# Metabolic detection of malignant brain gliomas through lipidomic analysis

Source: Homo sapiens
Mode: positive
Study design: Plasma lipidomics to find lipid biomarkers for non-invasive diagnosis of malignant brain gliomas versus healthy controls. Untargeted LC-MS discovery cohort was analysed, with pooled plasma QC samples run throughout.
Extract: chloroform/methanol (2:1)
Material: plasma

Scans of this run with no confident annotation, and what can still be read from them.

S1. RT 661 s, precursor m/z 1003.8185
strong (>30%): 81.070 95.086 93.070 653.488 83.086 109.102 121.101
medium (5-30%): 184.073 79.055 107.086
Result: Low-mass fragments fit 121.101 C9H13+, 109.102 C8H13+, 107.086 C8H11+, 95.086 C7H11+, 93.070 C7H9+, 83.086 C6H11+, 81.070 C6H9+, 79.055 C6H7+.

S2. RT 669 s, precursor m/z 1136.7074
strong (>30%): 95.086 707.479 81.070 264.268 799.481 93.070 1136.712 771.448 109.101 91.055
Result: Low-mass fragments fit 109.101 C8H13+, 95.086 C7H11+, 93.070 C7H9+, 91.055 C7H7+, 81.070 C6H9+.

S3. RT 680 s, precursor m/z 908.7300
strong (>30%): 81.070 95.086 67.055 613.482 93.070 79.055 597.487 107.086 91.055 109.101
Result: Low-mass fragments fit 109.101 C8H13+, 107.086 C8H11+, 95.086 C7H11+, 93.070 C7H9+, 91.055 C7H7+, 81.070 C6H9+, 79.055 C6H7+, 67.055 C5H7+.

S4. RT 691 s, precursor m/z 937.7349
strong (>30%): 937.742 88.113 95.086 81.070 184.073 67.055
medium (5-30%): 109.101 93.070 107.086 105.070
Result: Low-mass fragments fit 109.101 C8H13+, 107.086 C8H11+, 105.070 C8H9+, 95.086 C7H11+, 93.070 C7H9+, 88.113 C5H14N+, 81.070 C6H9+, 67.055 C5H7+.

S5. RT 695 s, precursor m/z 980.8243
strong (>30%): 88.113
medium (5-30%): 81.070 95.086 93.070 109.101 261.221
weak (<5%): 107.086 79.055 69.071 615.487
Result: Low-mass fragments fit 109.101 C8H13+, 95.086 C7H11+, 93.070 C7H9+, 88.113 C5H14N+, 81.070 C6H9+.

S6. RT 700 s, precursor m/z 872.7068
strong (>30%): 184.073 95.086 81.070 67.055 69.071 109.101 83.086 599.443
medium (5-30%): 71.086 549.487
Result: Probably PC 42:2, C50H96NO8P, as [M+H]+. What was isolated is the M+2 isotope of that ion.

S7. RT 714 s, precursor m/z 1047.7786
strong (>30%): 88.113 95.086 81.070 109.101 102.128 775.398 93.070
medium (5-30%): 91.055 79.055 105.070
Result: Low-mass fragments fit 109.101 C8H13+, 105.070 C8H9+, 102.128 C6H16N+, 95.086 C7H11+, 93.070 C7H9+, 91.055 C7H7+, 88.113 C5H14N+, 81.070 C6H9+, 79.055 C6H7+.

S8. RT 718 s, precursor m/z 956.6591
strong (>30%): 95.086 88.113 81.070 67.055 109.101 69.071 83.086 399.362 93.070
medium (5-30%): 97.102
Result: Low-mass fragments fit 109.101 C8H13+, 97.102 C7H13+, 95.086 C7H11+, 93.070 C7H9+, 88.113 C5H14N+, 83.086 C6H11+, 81.070 C6H9+, 69.071 C5H9+, 67.055 C5H7+.

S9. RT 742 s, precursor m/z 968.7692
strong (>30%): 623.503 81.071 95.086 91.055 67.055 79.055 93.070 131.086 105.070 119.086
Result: Ion formula C63H102NO6+; adduct and structure open. A better scan would help confirm this.
Peaks: 67.055 C5H7+ | 79.055 C6H7+ | 81.071 C6H9+ | 91.055 C7H7+ | 93.070 C7H9+ | 95.086 C7H11+ | 105.070 C8H9+ | 119.086 C9H11+ | 131.086 C10H11+ | 623.503 C41H67O4+

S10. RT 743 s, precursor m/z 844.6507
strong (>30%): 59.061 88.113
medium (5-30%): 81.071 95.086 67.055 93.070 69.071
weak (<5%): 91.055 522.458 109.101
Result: Low-mass fragments fit 95.086 C7H11+, 93.070 C7H9+, 88.113 C5H14N+, 81.071 C6H9+, 69.071 C5H9+, 67.055 C5H7+, 59.061 C2H7N2+.

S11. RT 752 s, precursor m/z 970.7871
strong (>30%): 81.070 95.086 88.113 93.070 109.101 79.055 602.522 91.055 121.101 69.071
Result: Best ion formula, uncertain: C63H104NO6+.
Peaks: 69.071 C5H9+ | 79.055 C6H7+ | 81.070 C6H9+ | 91.055 C7H7+ | 93.070 C7H9+ | 95.086 C7H11+ | 109.101 C8H13+ | 121.101 C9H13+

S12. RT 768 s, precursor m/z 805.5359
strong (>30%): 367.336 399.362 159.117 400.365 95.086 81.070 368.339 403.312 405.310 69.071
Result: Low-mass fragments fit 95.086 C7H11+, 81.070 C6H9+, 69.071 C5H9+.

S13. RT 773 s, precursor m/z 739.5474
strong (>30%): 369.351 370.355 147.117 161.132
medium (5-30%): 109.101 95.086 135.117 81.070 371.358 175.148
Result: Low-mass fragments fit 135.117 C10H15+, 109.101 C8H13+, 95.086 C7H11+, 81.070 C6H9+.

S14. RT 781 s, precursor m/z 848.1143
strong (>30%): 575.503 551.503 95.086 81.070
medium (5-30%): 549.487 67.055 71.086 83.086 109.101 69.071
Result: Low-mass fragments fit 109.101 C8H13+, 95.086 C7H11+, 83.086 C6H11+, 81.070 C6H9+, 71.086 C5H11+, 69.071 C5H9+, 67.055 C5H7+.

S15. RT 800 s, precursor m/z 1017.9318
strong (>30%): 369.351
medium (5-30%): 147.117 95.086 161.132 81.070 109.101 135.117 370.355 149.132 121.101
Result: Low-mass fragments fit 135.117 C10H15+, 121.101 C9H13+, 109.101 C8H13+, 95.086 C7H11+, 81.070 C6H9+.

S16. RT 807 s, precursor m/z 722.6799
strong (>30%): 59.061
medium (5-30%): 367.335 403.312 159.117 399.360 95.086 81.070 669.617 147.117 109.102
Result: Best ion formula, uncertain: C49H88NO2+. A better scan would help confirm this. Much of the strong signal is not assigned to this ion.

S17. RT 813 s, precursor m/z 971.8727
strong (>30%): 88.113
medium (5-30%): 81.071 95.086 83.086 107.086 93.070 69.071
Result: Best ion formula, uncertain: C62H116NO6+. What was isolated is the M+1 isotope of that ion.

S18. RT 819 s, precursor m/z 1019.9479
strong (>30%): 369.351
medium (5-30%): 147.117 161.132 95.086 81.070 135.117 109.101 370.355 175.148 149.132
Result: Low-mass fragments fit 135.117 C10H15+, 109.101 C8H13+, 95.086 C7H11+, 81.070 C6H9+.

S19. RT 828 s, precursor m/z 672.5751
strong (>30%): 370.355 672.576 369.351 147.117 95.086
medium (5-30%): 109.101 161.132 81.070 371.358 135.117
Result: Best ion formula, uncertain: C45H76NaO2+. What was isolated is the M+1 isotope of that ion.

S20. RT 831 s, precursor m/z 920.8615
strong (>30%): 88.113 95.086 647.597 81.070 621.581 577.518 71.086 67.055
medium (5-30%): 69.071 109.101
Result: Best ion formula, uncertain: C58H114NO6+.
Peaks: 67.055 C5H7+ | 69.071 C5H9+ | 71.086 C5H11+ | 81.070 C6H9+ | 95.086 C7H11+ | 109.101 C8H13+ | 577.518 C37H69O4+ | 621.581 C40H77O4+ | 647.597 C42H79O4+

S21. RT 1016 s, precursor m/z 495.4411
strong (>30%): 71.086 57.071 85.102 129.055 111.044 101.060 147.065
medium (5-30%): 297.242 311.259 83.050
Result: Formula candidates: C31H59O4+ 0.79. Assuming C31H59O4+: assigned ions: 311.259 C19H35O3+, 297.242 C18H33O3+, 147.065 C6H11O4+, 129.055 C6H9O3+, 111.044 C6H7O2+, 101.060 C5H9O2+, 85.102 C6H13+, 83.050 C5H7O+, 71.086 C5H11+, 57.071 C4H9+.

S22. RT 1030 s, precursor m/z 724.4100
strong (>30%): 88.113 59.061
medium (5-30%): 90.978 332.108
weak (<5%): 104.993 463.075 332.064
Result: Low-mass fragments fit 88.113 C5H14N+, 59.061 C2H7N2+.
